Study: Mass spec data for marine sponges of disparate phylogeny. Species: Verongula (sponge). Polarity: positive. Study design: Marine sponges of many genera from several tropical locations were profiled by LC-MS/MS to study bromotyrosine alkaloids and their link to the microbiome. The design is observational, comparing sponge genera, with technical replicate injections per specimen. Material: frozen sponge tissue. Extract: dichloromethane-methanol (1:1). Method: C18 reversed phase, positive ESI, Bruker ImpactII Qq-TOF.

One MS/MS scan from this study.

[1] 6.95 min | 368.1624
[258.1848, 999] (C17H24NO+) / [256.1693, 832] (C17H22NO+) / [338.1420, 590] / [368.1626, 207] (C20H27KNO3+ (precursor)) / [257.1732, 171] /
[259.1879, 128] / [353.2330, 75] / [164.1067, 57] (C10H14NO+) / [162.0912, 53] (C10H12NO+) / [161.0829, 52] /
[136.1236, 51] / [185.1323, 50] (C14H17+) / [124.0870, 50] / [173.1322, 47] (C13H17+) / [219.0189, 46] /
[122.0603, 42] (C7H8NO+) / [121.1012, 41] (C9H13+) / [171.1169, 38] / [93.0699, 37] / [95.0857, 37] /
[135.1168, 36] / [107.0856, 36] / [244.0636, 36] / [105.0695, 30] / [188.1068, 25] /
[241.1466, 25] / [133.1003, 24] / [98.0603, 23]
Assignment: [M+K]+ of C20H27NO3; best candidate, uncertain: Trilostane, CC12CCC3C(CCC45OC4C(O)=C(C#N)CC35C)C1CCC2O. Estimated probability 0.56.
